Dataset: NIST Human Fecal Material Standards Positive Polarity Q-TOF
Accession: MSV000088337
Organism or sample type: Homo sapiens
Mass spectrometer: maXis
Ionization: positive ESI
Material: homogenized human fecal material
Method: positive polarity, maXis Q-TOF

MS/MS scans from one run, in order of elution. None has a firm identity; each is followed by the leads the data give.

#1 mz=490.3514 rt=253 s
161.133:32 C12H17+
271.207:43 C19H27O+
273.222:51 C19H29O+
412.320:33 C27H42NO2+ (C2H6O3 lost)
428.317:56 C27H42NO3+ (C2H6O2 lost)
429.320:21
430.332:100 C27H44NO3+ (C2H4O2 lost)
431.333:25
488.337:22
490.352:45 precursor
Result: Ion C29H48NO5+, likely [M+H]+ of C29H47NO5; structure open. Class: Steroids and steroid derivatives. (p = 0.88).
Possible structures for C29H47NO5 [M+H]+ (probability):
- CC(=O)OC1CC(CO)CNC12OC1CC3C4CCC5CC(O)CCC5(C)C4CCC3(C)C1C2C (in silico) (0.10)
- CC(=O)OC1CCC2(C)C(CCC3C2CCC2(C)C3CC3OC4(NCC(CO)CC4O)C(C)C32)C1 (in silico) (0.03)
- something else (0.87)

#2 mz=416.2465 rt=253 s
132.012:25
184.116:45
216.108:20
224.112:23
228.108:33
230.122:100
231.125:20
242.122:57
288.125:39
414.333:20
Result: Not annotated.

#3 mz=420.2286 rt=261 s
130.065:15 C9H8N+
131.069:3
166.087:24 C9H12NO2+
167.089:2
180.102:7 C10H14NO2+
277.136:3
295.145:100 C18H19N2O2+
296.148:23
297.154:3
417.354:5
Result: Tentative composition C25H30N3O3+. (p = 0.61)

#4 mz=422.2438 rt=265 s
108.081:4 C7H10N+
130.065:100 C9H8N+
131.069:11
166.086:4 C9H12NO2+
168.103:32 C9H14NO2+
180.102:26 C10H14NO2+
240.234:11
293.186:7 C16H25N2O3+
295.145:22 C18H19N2O2+
296.147:4
Result: Tentative composition C25H32N3O3+. (p = 0.59)

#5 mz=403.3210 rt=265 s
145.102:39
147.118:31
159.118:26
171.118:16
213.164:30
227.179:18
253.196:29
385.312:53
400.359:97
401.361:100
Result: Ion C26H43O3+, likely [M+H-2H2O]+ of C26H46O5; structure open.

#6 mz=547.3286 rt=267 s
255.150:27 C16H19N2O+
256.154:5
362.223:6 C23H28N3O+
420.227:11 C25H30N3O3+
421.236:10 C27H33O4+
422.244:100 C25H32N3O3+
423.247:28
424.249:3
545.336:5
547.328:23 precursor
Result: Ion C32H43N4O4+, likely [M+H]+ of C32H42N4O4; structure open. (p = 0.79)

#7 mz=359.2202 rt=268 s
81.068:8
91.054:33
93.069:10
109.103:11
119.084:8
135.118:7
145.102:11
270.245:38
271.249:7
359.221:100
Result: Ion C20H32NaO4+, likely [M+Na]+ of C20H32O4; structure open.

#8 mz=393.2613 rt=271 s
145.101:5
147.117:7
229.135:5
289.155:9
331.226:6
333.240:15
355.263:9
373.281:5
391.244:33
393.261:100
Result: Tentative composition C21H38NaO5+. A better scan would help confirm this.
